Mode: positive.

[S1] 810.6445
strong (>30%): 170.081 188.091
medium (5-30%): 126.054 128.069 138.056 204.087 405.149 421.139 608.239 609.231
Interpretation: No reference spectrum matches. Formula: undetermined. Small ions: 170.081 C8H12NO3+. Elutes at 2.4 min.

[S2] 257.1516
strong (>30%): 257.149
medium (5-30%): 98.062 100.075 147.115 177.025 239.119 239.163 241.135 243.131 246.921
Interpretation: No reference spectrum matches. Formula: undetermined. Elutes at 1.3 min.

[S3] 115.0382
strong (>30%): 87.043 [C4H7O2+ (loss of CO)] 115.039 [precursor]
medium (5-30%): 87.073 88.047 96.985
weak (<5%): 86.991 97.031
Interpretation: Tentative composition C5H7O3+. May be an in-source fragment. Elutes at 0.8 min.

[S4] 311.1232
strong (>30%): 136.075 [C8H10NO+] 165.055 182.082 [C9H12NO3+] 311.122 [precursor]
medium (5-30%): 84.043 [C4H6NO+] 123.045 147.045 166.062 [C9H10O3+•] 194.120 237.129
Interpretation: Tentatively Glutamyltyrosine, NC(CCC(=O)NC(Cc1ccc(O)cc1)C(=O)O)C(=O)O or a related isomer (C14H18N2O6, [M+H]+). Likely class: Carboxylic acids and derivatives. A better scan would help confirm this. Elutes at 2.0 min.
Candidates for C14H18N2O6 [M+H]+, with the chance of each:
- Glutamyltyrosine, NC(CCC(=O)NC(Cc1ccc(O)cc1)C(=O)O)C(=O)O 0.39
- alpha-Glutamyl-Tyrosine, NC(CCC(=O)O)C(=O)NC(Cc1ccc(O)cc1)C(=O)O 0.12
- something else 0.49

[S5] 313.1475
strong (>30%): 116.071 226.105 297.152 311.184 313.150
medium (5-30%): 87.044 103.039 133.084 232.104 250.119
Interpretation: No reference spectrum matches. Formula: undetermined. Losses from the precursor: C6H12O6 to 133.084. Small ions: 116.071 C5H10NO2+, 103.039 C4H7O3+, 87.044 C4H7O2+. Elutes at 2.5 min.

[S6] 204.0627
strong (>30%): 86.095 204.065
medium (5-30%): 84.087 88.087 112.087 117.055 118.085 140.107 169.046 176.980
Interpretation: Tentative composition C9H11NNaO3+. This ion alone may not settle the call. Elutes at 0.6 min.

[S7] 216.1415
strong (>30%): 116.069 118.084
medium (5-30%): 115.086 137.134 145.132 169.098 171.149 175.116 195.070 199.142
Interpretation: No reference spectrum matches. Formula: undetermined. Elutes at 1.3 min.

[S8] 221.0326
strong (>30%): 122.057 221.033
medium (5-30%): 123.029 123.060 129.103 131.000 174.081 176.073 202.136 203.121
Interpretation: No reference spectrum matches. Formula candidates: C6H10N2O5P+, score 0.18. Elutes at 1.6 min.

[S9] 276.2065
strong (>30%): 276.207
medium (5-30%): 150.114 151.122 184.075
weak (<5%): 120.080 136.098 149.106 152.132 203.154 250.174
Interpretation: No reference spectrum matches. Formula: undetermined. Small ions: 151.122 C9H15N2+, 149.106 C9H13N2+, 120.080 C8H10N+. Elutes at 2.9 min.

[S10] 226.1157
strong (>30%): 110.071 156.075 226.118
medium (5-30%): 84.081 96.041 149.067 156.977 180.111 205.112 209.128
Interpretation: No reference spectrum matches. Formula: undetermined. Small ions: 84.081 C5H10N+. Elutes at 0.8 min.

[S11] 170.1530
strong (>30%): 84.080 [C5H10N+ (loss of C5H10O)] 170.154 [precursor]
medium (5-30%): 83.899 86.095 [C5H12N+ (loss of C5H8O)] 101.105 114.094 120.080 151.085 153.063 164.018
Interpretation: Tentative composition C10H20NO+. Elutes at 2.4 min.

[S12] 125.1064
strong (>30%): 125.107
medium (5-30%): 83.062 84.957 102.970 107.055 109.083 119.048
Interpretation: Tentative composition C7H13N2+. A better scan would help confirm this. Elutes at 1.5 min.

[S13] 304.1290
strong (>30%): 110.070 [C5H8N3+] 156.076 [C6H10N3O2+] 302.202 304.130 [precursor]
medium (5-30%): 86.097 [C5H12N+] 132.098 159.095 189.120 251.180 286.121
Interpretation: Ion C15H18N3O4+, likely [M+H]+ of C15H17N3O4; structure open. Elutes at 2.1 min.

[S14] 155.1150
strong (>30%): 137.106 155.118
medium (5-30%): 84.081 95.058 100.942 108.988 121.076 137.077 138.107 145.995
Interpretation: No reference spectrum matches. Formula: undetermined. Small ions: 137.106 C8H13N2+. Elutes at 1.4 min.

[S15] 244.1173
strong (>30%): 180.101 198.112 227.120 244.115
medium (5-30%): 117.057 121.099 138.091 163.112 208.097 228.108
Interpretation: Tentative composition C11H18NO5+. Elutes at 2.9 min.

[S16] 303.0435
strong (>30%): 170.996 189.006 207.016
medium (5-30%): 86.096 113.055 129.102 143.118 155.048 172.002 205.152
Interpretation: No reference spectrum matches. Formula: undetermined. Small ions: 86.096 C5H12N+. Elutes at 0.9 min.

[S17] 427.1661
strong (>30%): 128.106 [C7H14NO+] 427.166 [precursor]
medium (5-30%): 129.111 379.162 [C16H28ClN2O6+ (loss of CH4S)]
weak (<5%): 89.059 133.085 224.067 [C8H15ClNO4+] 272.071 381.166 415.255
Interpretation: Ion C17H32ClN2O6S+, likely [M+H]+ of C17H31ClN2O6S; structure open. Elutes at 2.8 min.
Candidates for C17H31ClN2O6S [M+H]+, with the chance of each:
- CSC1OC(C(NC(=O)C2CCC(CO)CCN2)C(C)Cl)C(O)C(O)C1O 0.14
- CSC1OC(C(NC(=O)C2CC(CCO)CCN2)C(C)Cl)C(O)C(O)C1O (in silico) 0.04
- CSC1OC(C(NC(=O)C2CC(CCCO)CN2)C(C)Cl)C(O)C(O)C1O (in silico) 0.04
- something else 0.78

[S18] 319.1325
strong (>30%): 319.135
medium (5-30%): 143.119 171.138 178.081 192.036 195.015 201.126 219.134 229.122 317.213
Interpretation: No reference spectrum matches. Formula: undetermined. Small ions: 171.138 C10H19O2+. Elutes at 1.4 min.

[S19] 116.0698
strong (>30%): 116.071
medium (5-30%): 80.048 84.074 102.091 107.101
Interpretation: Tentative composition C5H10NO2+. May be an in-source fragment. Elutes at 2.3 min.

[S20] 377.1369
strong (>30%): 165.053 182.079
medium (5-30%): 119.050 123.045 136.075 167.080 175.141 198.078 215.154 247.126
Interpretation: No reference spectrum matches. Formula: undetermined. Elutes at 0.7 min.

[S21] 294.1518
strong (>30%): 138.055 [C7H8NO2+] 230.139 [C11H20NO4+ (loss of CH2O2 + H2O)] 276.145 [C12H22NO6+ (loss of H2O)]
medium (5-30%): 86.096 [C5H12N+] 127.037 168.065 258.133 [C12H20NO5+ (loss of 2 H2O)] 276.108 277.148 294.155 [precursor]
Interpretation: Tentative composition C12H24NO7+. Elutes at 0.8 min.

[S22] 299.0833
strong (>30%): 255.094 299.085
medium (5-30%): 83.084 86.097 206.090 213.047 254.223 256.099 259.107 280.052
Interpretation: Tentative composition C16H15N2O2S+. A better scan would help confirm this. Elutes at 3.0 min.

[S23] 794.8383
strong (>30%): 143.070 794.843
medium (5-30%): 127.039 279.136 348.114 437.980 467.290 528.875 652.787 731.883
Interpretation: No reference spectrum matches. Formula: undetermined. Small ions: 143.070 C7H11O3+, 127.039 C6H7O3+. Elutes at 2.5 min.

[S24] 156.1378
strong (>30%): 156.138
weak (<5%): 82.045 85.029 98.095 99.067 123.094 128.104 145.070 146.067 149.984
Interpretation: Tentative composition C9H18NO+. Elutes at 2.6 min.

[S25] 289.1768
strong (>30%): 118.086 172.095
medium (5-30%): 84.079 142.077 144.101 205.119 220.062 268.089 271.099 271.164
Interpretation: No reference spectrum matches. Formula candidates: C13H25N2O5+, score 0.64. The first would be C13H24N2O5 as [M+H]+. Under C13H25N2O5+: peaks explained: 271.164 C13H23N2O4+, 205.119 C8H17N2O4+, 172.095 C8H14NO3+, 144.101 C7H14NO2+, 118.086 C5H12NO2+. Elutes at 3.1 min.

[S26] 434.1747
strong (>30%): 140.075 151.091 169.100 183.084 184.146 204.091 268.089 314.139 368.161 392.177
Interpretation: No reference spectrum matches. Formula: undetermined. Small ions: 169.100 C13H13+. Elutes at 1.6 min.

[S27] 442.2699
strong (>30%): 142.121 [C8H16NO+] 206.118 [C12H16NO2+] 442.270 [precursor]
medium (5-30%): 126.127 [C8H16N+] 205.133 [C12H17N2O+] 207.121 220.134 [C13H18NO2+] 276.208 277.193 [C21H25+] 377.185
Interpretation: Ion C25H36N3O4+, likely [M+H]+ of C25H35N3O4; structure open. A better scan would help confirm this. Elutes at 3.0 min.
Candidates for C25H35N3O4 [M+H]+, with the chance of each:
- O=C(CCc1ccccc1O)NCCCCNCCCNC(=O)CCc1ccccc1O (in silico) 0.11
- something else 0.89

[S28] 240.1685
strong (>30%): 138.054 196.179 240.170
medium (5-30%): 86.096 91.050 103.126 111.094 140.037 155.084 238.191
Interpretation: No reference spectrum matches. Formula: undetermined. Losses from the precursor: CO2 to 196.179. Small ions: 86.096 C5H12N+. Elutes at 0.7 min.

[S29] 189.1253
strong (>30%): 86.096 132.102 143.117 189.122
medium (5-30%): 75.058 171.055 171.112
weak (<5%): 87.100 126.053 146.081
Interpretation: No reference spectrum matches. Formula: undetermined. Elutes at 1.6 min.

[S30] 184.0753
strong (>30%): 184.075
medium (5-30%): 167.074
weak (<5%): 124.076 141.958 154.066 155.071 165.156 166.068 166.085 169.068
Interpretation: The ion is C12H10NO+. A better scan would help confirm this. Elutes at 2.8 min.

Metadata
Organism or sample type: Homo sapiens
Mass spectrometer: maXis
Study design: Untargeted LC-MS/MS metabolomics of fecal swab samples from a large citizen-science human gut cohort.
Clinical group: unhealthy (not otherwise specified)
Material: feces
Extract: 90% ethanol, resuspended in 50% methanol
Project: AmericanGut3K dataset
Keywords: Fecal
